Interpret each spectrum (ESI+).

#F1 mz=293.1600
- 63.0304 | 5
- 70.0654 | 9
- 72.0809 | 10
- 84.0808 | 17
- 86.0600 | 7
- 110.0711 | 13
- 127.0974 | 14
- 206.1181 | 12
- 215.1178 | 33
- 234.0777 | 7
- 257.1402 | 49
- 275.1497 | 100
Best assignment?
Best ion formula, uncertain: C14H21N4O3+. This ion alone may not settle the call. RT 0.7 min.
Fragment ions: 275.1497 = C14H19N4O2+ (loss of H2O); 257.1402 = C14H17N4O+ (loss of 2 H2O); 215.1178 = C13H15N2O+ (loss of CH6N2O2); 206.1181 = C12H16NO2+ (loss of C2H5N3O); 127.0974 = C5H11N4+ (loss of C9H10O3); 110.0711 = C5H8N3+ (loss of C9H13NO3); 86.0600 = C4H8NO+; 84.0808 = C5H10N+; 72.0809 = C4H10N+; 70.0654 = C4H8N+

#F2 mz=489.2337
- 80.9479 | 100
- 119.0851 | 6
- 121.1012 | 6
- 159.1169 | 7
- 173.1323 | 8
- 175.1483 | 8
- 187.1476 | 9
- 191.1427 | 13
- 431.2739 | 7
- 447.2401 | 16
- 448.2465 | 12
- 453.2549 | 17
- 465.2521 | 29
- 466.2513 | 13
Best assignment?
Fragments with one fitting formula: 173.1323 C13H17+, 159.1169 C12H15+, 121.1012 C9H13+, 119.0851 C9H11+. RT 5.0 min.

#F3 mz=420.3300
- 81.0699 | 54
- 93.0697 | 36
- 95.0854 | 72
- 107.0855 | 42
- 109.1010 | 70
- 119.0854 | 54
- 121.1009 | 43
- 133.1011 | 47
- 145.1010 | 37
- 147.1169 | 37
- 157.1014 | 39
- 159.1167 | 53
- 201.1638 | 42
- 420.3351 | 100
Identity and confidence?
Fragments with one fitting formula: 159.1167 C12H15+, 157.1014 C12H13+, 147.1169 C11H15+, 145.1010 C11H13+, 133.1011 C10H13+, 121.1009 C9H13+, 119.0854 C9H11+, 109.1010 C8H13+, 107.0855 C8H11+, 95.0854 C7H11+, 93.0697 C7H9+, 81.0699 C6H9+. Candidate ion formulas, none certain: C22H46NO6+ 0.41. RT 6.1 min.

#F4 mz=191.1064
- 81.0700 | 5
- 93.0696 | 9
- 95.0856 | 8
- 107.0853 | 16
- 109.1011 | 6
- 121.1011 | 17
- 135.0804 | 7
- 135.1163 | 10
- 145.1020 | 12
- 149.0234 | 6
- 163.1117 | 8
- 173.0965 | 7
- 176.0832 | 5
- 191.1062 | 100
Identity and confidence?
C12H15O2+; most likely C12H14O2 as [M+H]+. No structure assigned. RT 6.6 min.
Fragment ions: 191.1062 = precursor; 176.0832 = C11H12O2+•; 173.0965 = C12H13O+ (loss of H2O); 163.1117 = C11H15O+ (loss of CO); 145.1020 = C11H13+ (loss of CH2O2); 135.1163 = C10H15+ (loss of C2O2); 135.0804 = C9H11O+ (loss of C3H4O); 121.1011 = C9H13+ (loss of C3H2O2); 109.1011 = C8H13+ (loss of C4H2O2); 107.0853 = C8H11+ (loss of C4H4O2); 95.0856 = C7H11+ (loss of C5H4O2); 93.0696 = C7H9+ (loss of C5H6O2); 81.0700 = C6H9+ (loss of C6H6O2)

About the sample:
Species: Mus musculus
Acquired on: Q Exactive
Method: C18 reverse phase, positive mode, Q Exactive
Time: necropsy
Strain: C57BL/6N
Material: stool
Extract: methanol-water (1:1)
Sleep: sleep deprivation
Treatment: BBS (control)
Latitude and longitude as deposited: 42.06 N, 87.67 W
Study: ONR Primary - Stool
